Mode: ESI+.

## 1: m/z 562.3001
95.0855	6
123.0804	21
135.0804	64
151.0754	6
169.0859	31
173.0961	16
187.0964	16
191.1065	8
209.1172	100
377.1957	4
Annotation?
Formula candidates: C30H44NO9+ (score 0.74, explains 100%). Under C30H44NO9+: fragment formulas: 377.1957 C21H29O6+, 209.1172 C12H17O3+, 191.1065 C12H15O2+, 187.0964 C9H15O4+, 173.0961 C12H13O+, 169.0859 C9H13O3+, 151.0754 C9H11O2+, 135.0804 C9H11O+, 123.0804 C8H11O+, 95.0855 C7H11+. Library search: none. RT 251 s.

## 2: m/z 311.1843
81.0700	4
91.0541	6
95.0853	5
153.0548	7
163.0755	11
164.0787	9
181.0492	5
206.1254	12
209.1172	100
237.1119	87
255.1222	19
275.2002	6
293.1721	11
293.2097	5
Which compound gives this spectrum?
Ion C17H27O5+, likely [M+H]+ of C17H26O5; structure open. (p = 0.81). RT 252 s.
Peak formulas, by exact mass: 255.1222 C13H19O5+; 237.1119 C13H17O4+; 209.1172 C12H17O3+; 181.0492 C9H9O4+; 163.0755 C10H11O2+; 153.0548 C8H9O3+; 95.0853 C7H11+; 91.0541 C7H7+; 81.0700 C6H9+

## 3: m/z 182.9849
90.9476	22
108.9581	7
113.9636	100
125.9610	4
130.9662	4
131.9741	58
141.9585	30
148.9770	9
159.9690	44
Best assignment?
Reads as iron adduct ion (FeC5H7N2O2+). (p = 0.91). RT 254 s.

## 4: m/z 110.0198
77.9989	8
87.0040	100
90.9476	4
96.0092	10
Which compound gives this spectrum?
Reads as magnesium adduct ion (MgC2H4N3O+). (p = 0.92). RT 254 s.

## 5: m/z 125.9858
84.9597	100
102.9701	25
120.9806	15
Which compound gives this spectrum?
Reads as calcium adduct ion (CaC3H4NO2+). (p = 0.65). RT 256 s.

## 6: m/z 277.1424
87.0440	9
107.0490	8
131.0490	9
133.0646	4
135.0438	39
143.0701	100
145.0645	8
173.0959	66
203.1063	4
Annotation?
Best ion formula, uncertain: C16H21O4+. Possibly formed in the source. (p = 0.53). RT 257 s.
Peak formulas, by exact mass: 203.1063 C13H15O2+; 173.0959 C12H13O+; 145.0645 C10H9O+; 143.0701 C7H11O3+; 135.0438 C8H7O2+; 133.0646 C9H9O+; 131.0490 C9H7O+; 107.0490 C7H7O+; 87.0440 C4H7O2+

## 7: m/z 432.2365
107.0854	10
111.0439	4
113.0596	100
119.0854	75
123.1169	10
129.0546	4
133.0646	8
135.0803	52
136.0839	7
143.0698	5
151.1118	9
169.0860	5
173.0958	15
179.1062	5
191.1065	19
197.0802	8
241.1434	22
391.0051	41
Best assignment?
Ion C24H34NO6+, likely [M+NH4]+ of C24H30O6; structure open. (p = 0.86). RT 258 s.
Peak formulas, by exact mass: 241.1434 C13H21O4+; 197.0802 C10H13O4+; 191.1065 C12H15O2+; 179.1062 C11H15O2+; 173.0958 C12H13O+; 169.0860 C9H13O3+; 151.1118 C10H15O+; 143.0698 C7H11O3+; 135.0803 C9H11O+; 133.0646 C9H9O+; 129.0546 C6H9O3+; 123.1169 C9H15+; 119.0854 C9H11+; 113.0596 C6H9O2+; 111.0439 C6H7O2+; 107.0854 C8H11+

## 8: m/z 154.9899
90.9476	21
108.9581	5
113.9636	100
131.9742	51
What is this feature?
Reads as inorganic or metal-containing ion. (p = 0.80). RT 260 s.

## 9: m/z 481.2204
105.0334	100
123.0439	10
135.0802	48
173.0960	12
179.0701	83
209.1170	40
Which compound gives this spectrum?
Ion C26H34NaO7+, likely [M+Na]+ of C26H34O7; structure open. Another ion of the same compound would help confirm this. (p = 0.80). RT 261 s.
Peak formulas, by exact mass: 209.1170 C12H17O3+; 179.0701 C10H11O3+; 173.0960 C12H13O+; 135.0802 C9H11O+; 123.0439 C7H7O2+; 105.0334 C7H5O+

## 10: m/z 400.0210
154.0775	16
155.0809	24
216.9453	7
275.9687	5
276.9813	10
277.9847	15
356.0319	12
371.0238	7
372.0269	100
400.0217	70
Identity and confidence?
Precursor loses CO to 372.0269, CO2 to 356.0319. No confident formula. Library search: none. RT 262 s.

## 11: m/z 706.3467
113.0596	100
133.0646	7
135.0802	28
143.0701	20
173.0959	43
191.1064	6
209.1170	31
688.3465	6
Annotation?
Formula candidates: C29H56NO18+ (score 0.55, explains 92%). Under C29H56NO18+: fragment formulas: 209.1170 C12H17O3+, 191.1064 C12H15O2+, 173.0959 C12H13O+, 143.0701 C7H11O3+, 135.0802 C9H11O+, 133.0646 C9H9O+, 113.0596 C6H9O2+. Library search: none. RT 263 s.

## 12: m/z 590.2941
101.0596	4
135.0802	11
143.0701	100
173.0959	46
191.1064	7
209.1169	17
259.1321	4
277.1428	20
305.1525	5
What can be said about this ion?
Formula candidates: C31H44NO10+ (score 0.56, explains 100%). The first would be C31H40O10 as [M+NH4]+. Under C31H44NO10+: fragment formulas: 305.1525 C21H21O2+, 277.1428 C16H21O4+, 259.1321 C16H19O3+, 209.1169 C12H17O3+, 191.1064 C12H15O2+, 173.0959 C12H13O+, 143.0701 C7H11O3+, 135.0802 C9H11O+, 101.0596 C5H9O2+. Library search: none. RT 266 s.

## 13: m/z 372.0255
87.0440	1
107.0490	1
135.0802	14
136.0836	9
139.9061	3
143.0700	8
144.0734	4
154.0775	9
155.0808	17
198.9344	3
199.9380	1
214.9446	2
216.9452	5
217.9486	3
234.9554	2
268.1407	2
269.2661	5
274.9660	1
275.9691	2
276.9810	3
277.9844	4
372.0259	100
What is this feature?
Reads as inorganic or metal-containing ion. A better scan would help confirm this. (p = 0.78). RT 267 s.

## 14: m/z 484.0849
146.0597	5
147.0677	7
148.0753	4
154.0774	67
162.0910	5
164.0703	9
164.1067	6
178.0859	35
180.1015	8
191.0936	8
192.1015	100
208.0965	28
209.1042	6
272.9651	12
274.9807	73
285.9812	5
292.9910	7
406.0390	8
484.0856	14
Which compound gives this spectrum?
Formula candidates: C23H18NO11+ (score 0.24, explains 95%). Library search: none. RT 267 s.

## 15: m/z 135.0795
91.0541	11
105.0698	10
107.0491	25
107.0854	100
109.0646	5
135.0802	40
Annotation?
Ion C9H11O+, likely [M+H]+ of C9H10O; structure open. Likely class: Benzene and substituted derivatives. (p = 0.87). RT 267 s.
Peak formulas, by exact mass: 135.0802 C9H11O+ precursor; 109.0646 C7H9O+; 107.0854 C8H11+; 107.0491 C7H7O+; 105.0698 C8H9+; 91.0541 C7H7+
Possible structures for C9H10O [M+H]+ (probability): 3,4-Dimethylbenzaldehyde, Cc1ccc(C=O)cc1C, p=15%; 2,4-Dimethylbenzaldehyde, Cc1ccc(C=O)c(C)c1, p=7%; 3,5-Dimethylbenzaldehyde, Cc1cc(C)cc(C=O)c1, p=4%; not listed, p=74%

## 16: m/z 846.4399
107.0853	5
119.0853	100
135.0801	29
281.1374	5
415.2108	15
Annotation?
[2M+NH4]+ of C24H30O6; a weak lead is Dimethyldibenzylidene sorbitol, Cc1ccc(C2OC3COC(c4ccc(C)c(C)c4)OC3C(C(O)CO)O2)cc1C or something close to it. Another ion of the same compound would help confirm this. (p = 0.53). RT 268 s.
Peak formulas, by exact mass: 415.2108 C24H31O6+; 281.1374 C15H21O5+; 135.0801 C9H11O+; 119.0853 C9H11+; 107.0853 C8H11+

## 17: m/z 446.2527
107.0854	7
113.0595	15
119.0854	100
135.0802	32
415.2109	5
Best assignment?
Ion C25H36NO6+, likely [M+NH4]+ of C25H32O6; structure open. (p = 0.89). RT 270 s.
Peak formulas, by exact mass: 415.2109 C24H31O6+; 135.0802 C9H11O+; 119.0854 C9H11+; 113.0595 C6H9O2+; 107.0854 C8H11+
Possible structures for C25H32O6 [M+NH4]+ (probability): Cc1ccc(C2OC(C(O)CO)C3OC(c4ccc(C)c(C)c4)OC(C)C3O2)cc1C, p=13%; Cc1ccc(C2OC3COC(c4ccc(C(C)C)cc4)OC3C(C(O)CO)O2)cc1C, p=9%; Cc1ccc(C2OCC3OC(c4ccc(C(C)C)cc4)OC(C(O)CO)C3O2)cc1C, p=5%; not listed, p=73%

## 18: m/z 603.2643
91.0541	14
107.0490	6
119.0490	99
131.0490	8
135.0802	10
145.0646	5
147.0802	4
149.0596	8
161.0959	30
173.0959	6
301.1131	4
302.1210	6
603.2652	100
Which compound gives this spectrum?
Best ion formula, uncertain: C28H43O14+. Another ion of the same compound would help confirm this. (p = 0.56). RT 272 s.
Peak formulas, by exact mass: 603.2652 C28H43O14+ precursor; 301.1131 C10H21O10+; 173.0959 C12H13O+; 161.0959 C11H13O+; 149.0596 C9H9O2+; 147.0802 C10H11O+; 145.0646 C10H9O+; 135.0802 C9H11O+; 131.0490 C9H7O+; 119.0490 C8H7O+; 107.0490 C7H7O+; 91.0541 C7H7+

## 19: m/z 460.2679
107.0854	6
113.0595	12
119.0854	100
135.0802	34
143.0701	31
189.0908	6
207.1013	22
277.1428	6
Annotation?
Tentatively N=C(N)c1ccc(OCCCC2CCN(CCCOc3ccc(C(=N)N)cc3)CC2)cc1 (C25H35N5O2, [M+Na]+). A better scan would help confirm this. (p = 0.58). RT 273 s.
Peak formulas, by exact mass: 277.1428 C15H18N4Na+; 207.1013 C13H14NNa+•; 189.0908 C12H13O2+; 143.0701 C8H10NNa+•; 135.0802 C9H11O+; 119.0854 C9H11+; 113.0595 C6H9O2+; 107.0854 C8H11+
Possible structures for C25H35N5O2 [M+Na]+ (probability): N=C(N)c1ccc(OCCCC2CCN(CCCOc3ccc(C(=N)N)cc3)CC2)cc1, p=58%; not listed, p=42%

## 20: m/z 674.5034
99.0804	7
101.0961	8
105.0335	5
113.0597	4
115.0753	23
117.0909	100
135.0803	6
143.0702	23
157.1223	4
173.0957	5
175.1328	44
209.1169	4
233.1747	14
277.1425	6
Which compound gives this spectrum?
Tentatively PPG (11), CC(O)COC(C)COC(C)COC(C)COC(C)COC(C)COC(C)COC(C)COC(C)COC(C)COC(C)CO (C33H68O12, [M+NH4]+). Likely class: Organooxygen compounds. (p = 0.69). RT 274 s.
Peak formulas, by exact mass: 277.1425 C16H21O4+; 233.1747 C12H25O4+; 209.1169 C12H17O3+; 175.1328 C9H19O3+; 173.0957 C12H13O+; 157.1223 C9H17O2+; 143.0702 C7H11O3+; 135.0803 C9H11O+; 117.0909 C6H13O2+; 115.0753 C6H11O2+; 113.0597 C6H9O2+; 105.0335 C7H5O+; 101.0961 C6H13O+; 99.0804 C6H11O+
Possible structures for C33H68O12 [M+NH4]+ (probability): PPG (11), CC(O)COC(C)COC(C)COC(C)COC(C)COC(C)COC(C)COC(C)COC(C)COC(C)COC(C)CO, p=69%; not listed, p=31%

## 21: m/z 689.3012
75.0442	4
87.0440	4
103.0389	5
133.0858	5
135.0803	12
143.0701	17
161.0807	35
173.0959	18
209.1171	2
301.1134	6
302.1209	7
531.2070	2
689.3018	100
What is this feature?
Formula candidates: C32H49O16+ (score 0.60, explains 98%). The first would be C32H48O16 as [M+H]+. Under C32H49O16+: assigned ions: 531.2070 C24H35O13+, 301.1134 C10H21O10+, 209.1171 C12H17O3+, 173.0959 C12H13O+, 161.0807 C7H13O4+, 143.0701 C7H11O3+, 135.0803 C9H11O+, 133.0858 C6H13O3+, 103.0389 C4H7O3+, 87.0440 C4H7O2+, 75.0442 C3H7O2+. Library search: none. RT 275 s.

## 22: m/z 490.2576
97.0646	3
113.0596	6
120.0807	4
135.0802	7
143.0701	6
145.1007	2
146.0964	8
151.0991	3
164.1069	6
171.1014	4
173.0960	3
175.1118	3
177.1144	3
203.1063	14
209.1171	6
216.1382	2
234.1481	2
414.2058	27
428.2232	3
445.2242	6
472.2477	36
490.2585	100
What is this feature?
Best ion formula, uncertain: C30H36NO5+. (p = 0.88). RT 275 s.
Peak formulas, by exact mass: 490.2585 C30H36NO5+ precursor; 472.2477 C30H34NO4+; 445.2242 C28H31NO4+•; 428.2232 C28H30NO3+; 414.2058 C27H28NO3+; 234.1481 C14H20NO2+; 216.1382 C14H18NO+; 209.1171 C12H17O3+; 203.1063 C13H15O2+; 175.1118 C12H15O+; 173.0960 C12H13O+; 171.1014 C9H15O3+; 164.1069 C10H14NO+; 146.0964 C10H12N+; 145.1007 C11H13+; 143.0701 C7H11O3+; 135.0802 C9H11O+; 120.0807 C8H10N+; 113.0596 C6H9O2+; 97.0646 C6H9O+

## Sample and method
Sample origin: Homo sapiens
Instrument: Q Exactive
This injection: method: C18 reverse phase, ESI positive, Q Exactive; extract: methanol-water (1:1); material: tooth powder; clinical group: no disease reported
Dataset: phase2 1000 teeth
Repository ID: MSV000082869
